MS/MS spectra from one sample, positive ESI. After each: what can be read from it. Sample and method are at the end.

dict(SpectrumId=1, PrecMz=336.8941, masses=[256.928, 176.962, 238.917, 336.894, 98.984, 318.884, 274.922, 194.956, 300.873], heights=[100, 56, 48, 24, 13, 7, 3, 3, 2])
Reads as inorganic or metal-containing ion. Observed at 4.0 min.

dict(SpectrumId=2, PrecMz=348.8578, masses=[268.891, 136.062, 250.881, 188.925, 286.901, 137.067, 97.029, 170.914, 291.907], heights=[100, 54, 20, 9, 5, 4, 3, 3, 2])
Reads as inorganic or metal-containing ion. Observed at 4.0 min.

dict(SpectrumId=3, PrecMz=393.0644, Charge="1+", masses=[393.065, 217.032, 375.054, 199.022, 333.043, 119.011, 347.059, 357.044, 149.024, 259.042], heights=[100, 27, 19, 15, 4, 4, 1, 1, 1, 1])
Likely Digalacturonate, O=C(O)C1OC(OC2C(C(=O)O)OC(O)C(O)C2O)C(O)C(O)C1O or a close isomer (C12H18O13, [M+Na]+). Observed at 4.0 min.
Fragment ions: 119.011 C5H4NaO2+; 199.022 C6H8NaO6+; 217.032 C6H10NaO7+; 333.043 C10H14NaO11+ loss of C2H4O2; 375.054 C12H16NaO12+ loss of H2O; 393.065 C12H18NaO13+ precursor
Possible structures for C12H18O13 [M+Na]+ (probability): Digalacturonate, O=C(O)C1OC(OC2C(C(=O)O)OC(O)C(O)C2O)C(O)C(O)C1O, p=0.70; O=CC(O)C(O)C(O)C(O)C(=O)OC(C=O)C(O)C(O)C(O)C(=O)O, p=0.06; other, p=0.24

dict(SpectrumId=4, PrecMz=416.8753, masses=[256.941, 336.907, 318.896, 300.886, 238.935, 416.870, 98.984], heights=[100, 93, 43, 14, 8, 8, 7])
Reads as inorganic or metal-containing ion. Observed at 4.1 min.

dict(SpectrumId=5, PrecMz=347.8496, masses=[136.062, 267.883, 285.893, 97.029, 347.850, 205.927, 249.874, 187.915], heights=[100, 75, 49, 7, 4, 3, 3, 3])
Reads as inorganic or metal-containing ion. Observed at 4.1 min.

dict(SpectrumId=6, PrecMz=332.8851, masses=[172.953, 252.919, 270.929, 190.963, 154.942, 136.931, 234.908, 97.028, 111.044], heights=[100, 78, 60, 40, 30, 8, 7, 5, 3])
Reads as inorganic or metal-containing ion. Observed at 4.1 min.

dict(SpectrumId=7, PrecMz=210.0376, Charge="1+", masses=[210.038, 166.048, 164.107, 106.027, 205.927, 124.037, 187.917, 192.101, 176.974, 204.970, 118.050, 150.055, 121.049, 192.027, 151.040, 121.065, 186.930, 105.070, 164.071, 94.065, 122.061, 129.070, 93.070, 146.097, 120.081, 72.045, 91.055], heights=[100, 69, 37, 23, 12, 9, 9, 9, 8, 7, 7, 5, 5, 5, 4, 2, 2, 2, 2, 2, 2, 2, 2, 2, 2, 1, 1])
Ion C7H9NNaO5+, likely [M+Na]+ of C7H9NO5; structure open. Observed at 4.1 min.
Fragment ions: 106.027 C4H5NNaO+; 118.050 C4H8NO3+ loss of C3HNaO2; 124.037 C4H7NNaO2+ loss of C3H2O3; 166.048 C6H9NNaO3+ loss of CO2; 192.027 C7H7NNaO4+ loss of H2O; 210.038 C7H9NNaO5+ precursor
Possible structures for C7H9NO5 [M+Na]+ (probability): Macpca, O=C(O)CC(=O)NC1(C(=O)O)CC1, p=0.10; other, p=0.90

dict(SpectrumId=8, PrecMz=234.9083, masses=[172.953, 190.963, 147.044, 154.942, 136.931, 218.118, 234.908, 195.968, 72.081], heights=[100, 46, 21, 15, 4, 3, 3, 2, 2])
Reads as inorganic or metal-containing ion. Observed at 4.2 min.

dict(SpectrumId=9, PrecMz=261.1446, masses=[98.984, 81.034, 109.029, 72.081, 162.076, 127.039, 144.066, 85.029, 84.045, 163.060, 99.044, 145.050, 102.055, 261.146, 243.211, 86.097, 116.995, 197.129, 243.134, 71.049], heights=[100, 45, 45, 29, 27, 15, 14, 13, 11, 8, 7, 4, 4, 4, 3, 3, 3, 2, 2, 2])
Ion formula C11H21N2O5+; adduct and structure open. Class: Carboxylic acids and derivatives. A better scan would help confirm this. Observed at 4.2 min.
Fragment ions: 72.081 C4H10N+; 81.034 C5H5O+; 84.045 C4H6NO+; 85.029 C4H5O2+; 99.044 C5H7O2+; 102.055 C4H8NO2+; 109.029 C6H5O2+; 127.039 C6H7O3+; 144.066 C6H10NO3+; 145.050 C6H9O4+; 162.076 C6H12NO4+ loss of C5H9NO; 163.060 C6H11O5+ loss of C5H10N2; 261.146 C11H21N2O5+ precursor

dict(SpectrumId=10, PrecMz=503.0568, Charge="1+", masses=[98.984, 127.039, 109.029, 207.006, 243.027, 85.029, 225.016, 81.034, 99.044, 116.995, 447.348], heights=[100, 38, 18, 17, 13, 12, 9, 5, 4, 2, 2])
Tentatively O=P(O)(O)OCC1OC(OC2C(COP(=O)(O)O)OC(O)C(O)C2O)C(O)C(O)C1O or a related isomer (C12H24O17P2, [M+H]+). Class: Organooxygen compounds. Observed at 4.3 min.
Fragment ions: 81.034 C5H5O+; 85.029 C4H5O2+; 98.984 H4O4P+; 99.044 C5H7O2+; 109.029 C6H5O2+; 127.039 C6H7O3+; 207.006 C6H8O6P+; 225.016 C6H10O7P+; 243.027 C6H12O8P+
Possible structures for C12H24O17P2 [M+H]+ (probability): O=P(O)(O)OCC1OC(OC2C(COP(=O)(O)O)OC(O)C(O)C2O)C(O)C(O)C1O, p=0.18; O=P(O)(O)OCC1OC(OC2OC(COP(=O)(O)O)C(O)C(O)C2O)C(O)C(O)C1O, p=0.10; O=P(O)(O)OCC1OC(OP(=O)(O)OCC2OC(O)C(O)C(O)C2O)C(O)C(O)C1O, p=0.09; O=C(COP(=O)(O)OCC(=O)C(O)C(O)C(O)COP(=O)(O)O)C(O)C(O)C(O)CO, p=0.09; O=P(O)(O)OC1C(O)C(O)C(O)C(O)C1OC1C(O)C(O)C(O)C(O)C1OP(=O)(O)O, p=0.05; other, p=0.49

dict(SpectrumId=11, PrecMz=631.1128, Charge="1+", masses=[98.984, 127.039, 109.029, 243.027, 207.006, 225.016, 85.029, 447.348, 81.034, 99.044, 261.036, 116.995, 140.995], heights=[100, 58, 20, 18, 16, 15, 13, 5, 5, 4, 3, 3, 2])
Small ions: 127.039 C6H7O3+, 109.029 C6H5O2+, 85.029 C4H5O2+. Candidate ion formulas, none certain: C23H28NaO19+ (score 0.48, explains 93%); C18H32O22P+ (score 0.34, explains 90%). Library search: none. Observed at 4.3 min.

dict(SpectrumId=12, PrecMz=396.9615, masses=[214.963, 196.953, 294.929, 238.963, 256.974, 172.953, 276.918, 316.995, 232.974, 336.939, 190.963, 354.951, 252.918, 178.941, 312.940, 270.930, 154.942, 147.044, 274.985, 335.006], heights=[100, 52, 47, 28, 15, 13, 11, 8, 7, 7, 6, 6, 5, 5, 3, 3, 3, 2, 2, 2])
Reads as inorganic or metal-containing ion. Observed at 4.3 min.

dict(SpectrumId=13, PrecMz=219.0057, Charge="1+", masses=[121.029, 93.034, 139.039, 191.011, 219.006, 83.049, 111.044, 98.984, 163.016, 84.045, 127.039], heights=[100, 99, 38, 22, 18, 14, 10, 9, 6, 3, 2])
Ion C7H8O6P+, likely [M+H]+ of C7H7O6P; structure open. Observed at 4.4 min.
Fragment ions: 83.049 C5H7O+; 93.034 C6H5O+; 98.984 H4O4P+; 111.044 C6H7O2+; 121.029 C7H5O2+ loss of H3PO4; 139.039 C7H7O3+ loss of HPO3; 163.016 C5H8O4P+ loss of C2O2; 191.011 C6H8O5P+ loss of CO; 219.006 C7H8O6P+ precursor

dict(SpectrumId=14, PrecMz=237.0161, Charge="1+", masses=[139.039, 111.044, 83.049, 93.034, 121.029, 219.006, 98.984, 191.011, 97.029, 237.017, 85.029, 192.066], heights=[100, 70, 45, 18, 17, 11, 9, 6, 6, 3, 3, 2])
Ion C7H10O7P+, likely [M+H]+ of C7H9O7P; structure open. Observed at 4.4 min.
Fragment ions: 83.049 C5H7O+; 93.034 C6H5O+; 97.029 C5H5O2+; 98.984 H4O4P+; 111.044 C6H7O2+; 121.029 C7H5O2+; 139.039 C7H7O3+ loss of H3PO4; 191.011 C6H8O5P+ loss of CH2O2; 219.006 C7H8O6P+ loss of H2O; 237.017 C7H10O7P+ precursor

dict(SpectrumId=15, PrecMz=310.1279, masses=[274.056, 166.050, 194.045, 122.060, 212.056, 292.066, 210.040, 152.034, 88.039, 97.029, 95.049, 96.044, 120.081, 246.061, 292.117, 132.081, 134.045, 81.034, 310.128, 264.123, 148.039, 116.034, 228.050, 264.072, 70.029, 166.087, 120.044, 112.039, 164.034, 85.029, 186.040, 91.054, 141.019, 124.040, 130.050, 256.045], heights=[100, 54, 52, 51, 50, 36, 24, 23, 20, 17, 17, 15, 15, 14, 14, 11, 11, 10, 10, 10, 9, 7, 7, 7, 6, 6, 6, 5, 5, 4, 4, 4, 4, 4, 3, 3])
Ion formula probably C15H20NO6+. Observed at 4.5 min.
Fragment ions: 70.029 C3H4NO+; 81.034 C5H5O+; 85.029 C4H5O2+; 88.039 C3H6NO2+; 91.054 C7H7+; 95.049 C6H7O+; 96.044 C5H6NO+; 97.029 C5H5O2+; 112.039 C5H6NO2+; 116.034 C4H6NO3+; 120.044 C7H6NO+; 120.081 C8H10N+; 122.060 C7H8NO+; 132.081 C9H10N+; 134.045 C4H8NO4+; 141.019 C6H5O4+; 148.039 C8H6NO2+; 152.034 C7H6NO3+; 164.034 C8H6NO3+; 166.050 C8H8NO3+; 166.087 C9H12NO2+; 186.040 C7H8NO5+; 194.045 C9H8NO4+; 210.040 C9H8NO5+; 212.056 C9H10NO5+ loss of C6H10O; 228.050 C9H10NO6+ loss of C6H10; 264.123 C14H18NO4+ loss of CH2O2; 310.128 C15H20NO6+ precursor

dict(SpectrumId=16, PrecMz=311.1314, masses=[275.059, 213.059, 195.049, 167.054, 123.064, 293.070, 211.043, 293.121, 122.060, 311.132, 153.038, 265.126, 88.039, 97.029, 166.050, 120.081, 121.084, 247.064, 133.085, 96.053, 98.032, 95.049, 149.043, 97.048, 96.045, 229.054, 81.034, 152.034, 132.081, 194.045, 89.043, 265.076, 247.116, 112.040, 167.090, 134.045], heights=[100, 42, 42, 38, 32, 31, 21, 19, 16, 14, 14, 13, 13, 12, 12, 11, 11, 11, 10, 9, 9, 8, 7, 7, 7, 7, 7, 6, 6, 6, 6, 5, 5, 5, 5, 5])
Losses from the precursor: H2O to 293.121, CH2O2 to 265.126. Small ions: 132.081 C9H10N+, 122.060 C7H8NO+, 120.081 C8H10N+, 112.040 C5H6NO2+, 97.029 C5H5O2+, 96.045 C5H6NO+, 95.049 C6H7O+, 88.039 C3H6NO2+, 81.034 C5H5O+. Formula: undetermined. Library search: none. Observed at 4.5 min.

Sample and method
Species named by the depositors: Solanum lycopersicum
Acquired on: Q Exactive
Method: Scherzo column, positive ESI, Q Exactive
Extract: methanol-water (1:1)
Data set: Tomato Endophyte Positive Mode
